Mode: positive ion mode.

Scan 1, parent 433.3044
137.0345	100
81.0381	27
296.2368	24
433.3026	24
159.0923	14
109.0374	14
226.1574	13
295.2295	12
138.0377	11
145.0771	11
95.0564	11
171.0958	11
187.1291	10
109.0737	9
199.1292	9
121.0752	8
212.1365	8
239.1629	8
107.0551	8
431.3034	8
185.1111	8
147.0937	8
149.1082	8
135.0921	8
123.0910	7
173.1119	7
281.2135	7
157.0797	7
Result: By mass alone: 135.0921 C8H11N2+, 123.0910 C7H11N2+, 121.0752 C7H9N2+. No confident formula. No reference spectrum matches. Eluted at 6.3 min.

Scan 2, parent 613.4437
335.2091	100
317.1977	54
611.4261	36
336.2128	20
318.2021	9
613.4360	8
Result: Tentative composition C38H61O6+. A better scan would help confirm this. Much of the strong signal is not assigned to this ion. Eluted at 6.6 min.

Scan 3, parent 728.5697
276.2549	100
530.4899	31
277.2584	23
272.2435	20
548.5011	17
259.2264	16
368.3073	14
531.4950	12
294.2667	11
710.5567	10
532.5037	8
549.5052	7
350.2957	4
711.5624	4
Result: Tentative composition C41H78NO9+. A better scan would help confirm this. Eluted at 7.1 min.

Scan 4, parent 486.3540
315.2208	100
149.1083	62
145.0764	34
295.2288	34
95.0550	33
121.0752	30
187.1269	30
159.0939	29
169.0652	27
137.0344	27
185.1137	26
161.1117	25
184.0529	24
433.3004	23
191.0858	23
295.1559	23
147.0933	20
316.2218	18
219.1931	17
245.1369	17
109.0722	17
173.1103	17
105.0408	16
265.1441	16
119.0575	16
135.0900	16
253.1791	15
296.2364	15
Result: By mass alone: 121.0752 C7H9N2+. No confident formula. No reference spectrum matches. Eluted at 6.3 min.

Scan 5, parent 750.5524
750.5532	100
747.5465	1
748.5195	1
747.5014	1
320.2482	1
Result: Tentative composition C41H77NNaO9+. A better scan would help confirm this. Eluted at 7.1 min.

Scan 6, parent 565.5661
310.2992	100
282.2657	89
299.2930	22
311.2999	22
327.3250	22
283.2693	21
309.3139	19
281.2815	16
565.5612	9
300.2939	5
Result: Formula candidates: C36H73N2O2+ (score 0.35, explains 50%). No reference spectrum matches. Eluted at 7.4 min.

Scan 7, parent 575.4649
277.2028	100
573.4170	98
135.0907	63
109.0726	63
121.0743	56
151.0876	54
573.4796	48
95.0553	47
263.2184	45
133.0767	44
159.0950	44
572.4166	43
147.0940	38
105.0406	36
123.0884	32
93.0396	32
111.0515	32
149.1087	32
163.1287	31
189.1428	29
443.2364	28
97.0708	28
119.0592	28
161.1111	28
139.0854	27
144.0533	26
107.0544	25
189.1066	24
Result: No confident formula. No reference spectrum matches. Eluted at 6.7 min.

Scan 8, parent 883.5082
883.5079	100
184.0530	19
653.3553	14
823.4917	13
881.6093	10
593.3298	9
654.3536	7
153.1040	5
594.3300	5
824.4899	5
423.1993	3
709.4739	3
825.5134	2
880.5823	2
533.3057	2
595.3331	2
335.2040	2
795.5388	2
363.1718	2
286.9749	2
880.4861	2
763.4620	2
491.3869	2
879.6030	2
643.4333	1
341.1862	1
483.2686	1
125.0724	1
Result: No confident formula. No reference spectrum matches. Eluted at 6.6 min.

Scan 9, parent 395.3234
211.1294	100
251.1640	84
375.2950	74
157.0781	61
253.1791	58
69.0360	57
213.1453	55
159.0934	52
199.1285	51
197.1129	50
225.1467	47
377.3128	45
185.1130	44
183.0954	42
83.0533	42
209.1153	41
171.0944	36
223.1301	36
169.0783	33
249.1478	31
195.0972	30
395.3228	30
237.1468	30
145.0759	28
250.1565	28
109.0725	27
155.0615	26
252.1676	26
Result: Losses from the precursor: H2O to 377.3128. No confident formula. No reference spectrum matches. Eluted at 6.5 min.

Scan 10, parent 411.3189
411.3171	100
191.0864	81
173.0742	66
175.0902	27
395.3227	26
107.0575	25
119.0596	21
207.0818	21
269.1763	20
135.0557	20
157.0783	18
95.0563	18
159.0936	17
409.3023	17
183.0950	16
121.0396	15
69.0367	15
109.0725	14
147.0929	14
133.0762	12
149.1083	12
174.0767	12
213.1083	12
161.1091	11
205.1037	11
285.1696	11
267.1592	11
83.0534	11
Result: By mass alone: 133.0762 C8H9N2+, 119.0596 C7H7N2+. No confident formula. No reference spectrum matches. Eluted at 6.5 min.

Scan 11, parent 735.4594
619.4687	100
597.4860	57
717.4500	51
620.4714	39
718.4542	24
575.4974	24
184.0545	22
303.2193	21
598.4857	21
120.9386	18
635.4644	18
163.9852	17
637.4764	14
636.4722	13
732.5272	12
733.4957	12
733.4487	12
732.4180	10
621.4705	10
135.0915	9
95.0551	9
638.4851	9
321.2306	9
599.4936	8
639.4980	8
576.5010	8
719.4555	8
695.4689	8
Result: Tentative composition C39H69NaO9P+. A better scan would help confirm this. Eluted at 7.0 min.

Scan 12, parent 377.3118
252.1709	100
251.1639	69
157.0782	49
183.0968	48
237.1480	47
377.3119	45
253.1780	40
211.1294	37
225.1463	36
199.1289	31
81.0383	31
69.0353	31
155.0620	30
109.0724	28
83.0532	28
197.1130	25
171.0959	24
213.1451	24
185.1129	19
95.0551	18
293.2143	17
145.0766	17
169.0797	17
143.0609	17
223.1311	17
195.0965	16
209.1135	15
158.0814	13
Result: No confident formula. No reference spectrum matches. Eluted at 7.3 min.

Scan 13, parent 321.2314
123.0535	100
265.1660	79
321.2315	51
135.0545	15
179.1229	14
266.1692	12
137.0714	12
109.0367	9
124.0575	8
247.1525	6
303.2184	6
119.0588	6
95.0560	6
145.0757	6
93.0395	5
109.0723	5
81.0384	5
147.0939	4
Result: No confident formula. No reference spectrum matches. Eluted at 6.5 min.

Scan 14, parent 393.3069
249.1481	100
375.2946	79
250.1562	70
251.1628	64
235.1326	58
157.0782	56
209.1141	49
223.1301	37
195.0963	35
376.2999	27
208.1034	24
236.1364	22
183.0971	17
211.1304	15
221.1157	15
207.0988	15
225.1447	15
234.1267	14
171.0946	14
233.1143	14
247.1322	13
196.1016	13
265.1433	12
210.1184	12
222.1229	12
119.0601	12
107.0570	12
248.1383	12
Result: Losses from the precursor: H2O to 375.2946. By mass alone: 119.0601 C7H7N2+. No confident formula. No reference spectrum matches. Eluted at 6.5 min.

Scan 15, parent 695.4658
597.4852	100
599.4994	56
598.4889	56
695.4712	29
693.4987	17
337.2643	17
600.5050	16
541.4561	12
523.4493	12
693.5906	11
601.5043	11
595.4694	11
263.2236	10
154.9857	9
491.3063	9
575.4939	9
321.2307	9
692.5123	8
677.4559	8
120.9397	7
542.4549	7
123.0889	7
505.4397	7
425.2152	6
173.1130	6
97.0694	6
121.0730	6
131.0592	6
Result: Tentative composition C39H68O8P+. Eluted at 7.0 min.

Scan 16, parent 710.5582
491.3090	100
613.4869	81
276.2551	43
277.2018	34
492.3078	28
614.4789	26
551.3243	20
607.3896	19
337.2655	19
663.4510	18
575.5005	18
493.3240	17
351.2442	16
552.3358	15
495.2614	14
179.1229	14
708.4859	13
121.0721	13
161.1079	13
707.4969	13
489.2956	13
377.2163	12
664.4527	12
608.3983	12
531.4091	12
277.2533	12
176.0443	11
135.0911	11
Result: Tentative composition C41H76NO8+. A better scan would help confirm this. Much of the strong signal is not assigned to this ion. Eluted at 7.1 min.

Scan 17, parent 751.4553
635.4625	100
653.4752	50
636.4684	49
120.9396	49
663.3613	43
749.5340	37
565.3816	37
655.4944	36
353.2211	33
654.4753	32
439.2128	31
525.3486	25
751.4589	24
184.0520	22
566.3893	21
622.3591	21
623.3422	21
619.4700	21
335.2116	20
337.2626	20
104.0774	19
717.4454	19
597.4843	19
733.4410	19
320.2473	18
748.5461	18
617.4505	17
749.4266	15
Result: Tentative composition C39H69NaO10P+. Another ion of the same compound would help confirm this. Eluted at 6.9 min.

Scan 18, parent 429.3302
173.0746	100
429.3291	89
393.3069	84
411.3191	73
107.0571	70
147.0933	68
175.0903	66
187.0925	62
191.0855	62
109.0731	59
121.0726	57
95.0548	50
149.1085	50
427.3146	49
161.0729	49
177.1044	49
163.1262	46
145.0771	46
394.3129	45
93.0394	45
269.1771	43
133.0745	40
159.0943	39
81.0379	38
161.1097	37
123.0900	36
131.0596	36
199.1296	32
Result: Losses from the precursor: H2O to 411.3191, 2 H2O to 393.3069. By mass alone: 131.0596 C8H7N2+. No confident formula. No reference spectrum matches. Eluted at 6.6 min.

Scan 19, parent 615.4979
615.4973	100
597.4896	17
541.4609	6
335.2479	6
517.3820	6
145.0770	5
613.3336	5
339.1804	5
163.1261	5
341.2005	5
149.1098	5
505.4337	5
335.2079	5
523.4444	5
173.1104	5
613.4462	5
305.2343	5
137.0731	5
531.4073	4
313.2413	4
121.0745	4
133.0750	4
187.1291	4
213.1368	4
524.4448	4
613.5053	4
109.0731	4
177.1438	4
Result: Tentative composition C39H67O5+. Eluted at 7.2 min.

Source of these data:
Organism or sample type: Atheniella adonia
Instrument: impact HD
Extract: methanol
Setting: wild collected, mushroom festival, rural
Material: mushroom fruiting body tissue
Title: Mount Pisgah Mushrooms 2019 Samples
MassIVE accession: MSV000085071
